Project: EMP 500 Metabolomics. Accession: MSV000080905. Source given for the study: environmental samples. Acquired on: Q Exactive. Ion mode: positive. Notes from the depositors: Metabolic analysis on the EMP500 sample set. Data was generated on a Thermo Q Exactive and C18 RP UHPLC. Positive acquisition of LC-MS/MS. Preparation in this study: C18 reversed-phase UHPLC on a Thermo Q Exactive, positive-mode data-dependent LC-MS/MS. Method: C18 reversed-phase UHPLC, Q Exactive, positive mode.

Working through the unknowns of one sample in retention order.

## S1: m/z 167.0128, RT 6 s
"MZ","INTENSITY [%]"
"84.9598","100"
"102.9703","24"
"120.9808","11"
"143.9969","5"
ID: Likely inorganic or metal-containing ion. Confidence 0.80.

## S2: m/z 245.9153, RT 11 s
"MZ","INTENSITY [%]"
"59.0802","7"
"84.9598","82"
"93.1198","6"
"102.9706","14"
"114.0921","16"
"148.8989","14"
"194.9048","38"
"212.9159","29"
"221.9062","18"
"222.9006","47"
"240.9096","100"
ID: Likely inorganic or metal-containing ion. Confidence 0.80.

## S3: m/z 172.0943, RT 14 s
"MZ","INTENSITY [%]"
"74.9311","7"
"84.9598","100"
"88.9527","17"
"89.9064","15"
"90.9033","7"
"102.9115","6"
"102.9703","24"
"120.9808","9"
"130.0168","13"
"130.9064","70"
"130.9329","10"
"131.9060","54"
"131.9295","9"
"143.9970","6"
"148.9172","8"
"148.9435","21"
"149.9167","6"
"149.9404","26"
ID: Tentative composition C6H15NNaO3+. This ion alone may not settle the call. Some main peaks are unassigned, so the spectrum may be mixed.

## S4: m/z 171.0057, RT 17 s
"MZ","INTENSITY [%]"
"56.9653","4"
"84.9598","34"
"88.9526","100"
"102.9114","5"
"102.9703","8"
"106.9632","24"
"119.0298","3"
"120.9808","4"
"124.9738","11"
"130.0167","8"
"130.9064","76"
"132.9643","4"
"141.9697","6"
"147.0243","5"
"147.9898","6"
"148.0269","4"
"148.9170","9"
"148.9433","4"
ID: Likely inorganic or metal-containing ion. Confidence 0.80.

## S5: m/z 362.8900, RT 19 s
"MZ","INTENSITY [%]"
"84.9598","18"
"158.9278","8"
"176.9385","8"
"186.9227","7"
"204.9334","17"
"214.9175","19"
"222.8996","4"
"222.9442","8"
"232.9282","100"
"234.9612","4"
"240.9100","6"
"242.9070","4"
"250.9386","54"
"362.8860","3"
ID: Likely inorganic or metal-containing ion. Confidence 0.80.

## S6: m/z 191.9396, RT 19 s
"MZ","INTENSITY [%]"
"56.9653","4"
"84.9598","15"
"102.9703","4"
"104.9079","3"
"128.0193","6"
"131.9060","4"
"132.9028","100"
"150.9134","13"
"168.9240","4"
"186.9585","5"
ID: Likely inorganic or metal-containing ion. Confidence 0.80.

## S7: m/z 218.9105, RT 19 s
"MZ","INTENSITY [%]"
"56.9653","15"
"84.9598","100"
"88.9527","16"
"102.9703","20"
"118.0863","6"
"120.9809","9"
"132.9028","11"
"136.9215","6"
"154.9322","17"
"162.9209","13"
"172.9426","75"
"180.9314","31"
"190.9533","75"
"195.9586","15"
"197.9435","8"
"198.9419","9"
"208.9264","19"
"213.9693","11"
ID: Likely inorganic or metal-containing ion. Confidence 0.80.

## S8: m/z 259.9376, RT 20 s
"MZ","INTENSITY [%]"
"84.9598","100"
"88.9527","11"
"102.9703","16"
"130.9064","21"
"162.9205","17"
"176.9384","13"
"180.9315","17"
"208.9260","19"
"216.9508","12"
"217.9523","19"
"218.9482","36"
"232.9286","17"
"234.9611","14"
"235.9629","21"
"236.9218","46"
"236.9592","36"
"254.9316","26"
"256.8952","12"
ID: Likely inorganic or metal-containing ion. Confidence 0.80.

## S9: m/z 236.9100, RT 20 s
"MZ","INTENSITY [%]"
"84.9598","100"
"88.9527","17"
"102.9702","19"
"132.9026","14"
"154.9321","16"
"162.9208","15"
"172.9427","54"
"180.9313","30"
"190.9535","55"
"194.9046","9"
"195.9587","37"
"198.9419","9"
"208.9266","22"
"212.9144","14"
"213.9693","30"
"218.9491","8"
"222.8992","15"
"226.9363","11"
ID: Likely inorganic or metal-containing ion. Confidence 0.65.

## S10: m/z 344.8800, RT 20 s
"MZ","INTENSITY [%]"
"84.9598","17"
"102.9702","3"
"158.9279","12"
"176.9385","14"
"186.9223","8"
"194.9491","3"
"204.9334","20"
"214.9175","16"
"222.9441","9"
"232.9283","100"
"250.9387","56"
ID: Likely inorganic or metal-containing ion. Confidence 0.80.

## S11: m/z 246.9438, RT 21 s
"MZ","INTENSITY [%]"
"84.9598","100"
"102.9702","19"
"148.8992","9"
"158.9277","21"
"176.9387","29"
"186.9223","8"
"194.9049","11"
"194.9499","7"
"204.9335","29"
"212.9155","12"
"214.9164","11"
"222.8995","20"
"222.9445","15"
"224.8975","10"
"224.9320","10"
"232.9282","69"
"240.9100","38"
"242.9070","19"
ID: Likely inorganic or metal-containing ion. Confidence 0.80.

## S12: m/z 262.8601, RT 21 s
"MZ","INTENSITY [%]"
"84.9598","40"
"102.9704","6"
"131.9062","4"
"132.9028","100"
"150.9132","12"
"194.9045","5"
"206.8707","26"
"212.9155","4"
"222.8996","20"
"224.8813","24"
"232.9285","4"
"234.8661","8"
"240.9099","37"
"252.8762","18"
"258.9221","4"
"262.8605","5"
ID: Likely inorganic or metal-containing ion. Confidence 0.80.

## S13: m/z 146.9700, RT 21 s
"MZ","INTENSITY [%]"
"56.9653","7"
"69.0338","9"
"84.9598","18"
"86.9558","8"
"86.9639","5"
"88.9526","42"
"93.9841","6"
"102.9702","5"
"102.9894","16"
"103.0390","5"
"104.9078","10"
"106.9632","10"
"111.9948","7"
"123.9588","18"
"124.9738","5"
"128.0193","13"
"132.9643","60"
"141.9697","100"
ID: Likely inorganic or metal-containing ion. Confidence 0.65.

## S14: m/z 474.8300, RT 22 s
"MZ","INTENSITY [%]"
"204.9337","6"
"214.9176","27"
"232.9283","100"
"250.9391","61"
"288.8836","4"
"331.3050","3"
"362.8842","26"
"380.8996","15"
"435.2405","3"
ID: Likely inorganic or metal-containing ion. Confidence 0.80.

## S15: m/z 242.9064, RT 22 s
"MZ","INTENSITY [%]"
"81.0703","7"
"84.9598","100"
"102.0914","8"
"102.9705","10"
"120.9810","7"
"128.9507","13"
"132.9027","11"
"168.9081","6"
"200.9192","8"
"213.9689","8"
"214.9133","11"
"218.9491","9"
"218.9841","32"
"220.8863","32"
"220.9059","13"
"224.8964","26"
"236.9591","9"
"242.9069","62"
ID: Likely inorganic or metal-containing ion. Confidence 0.65.
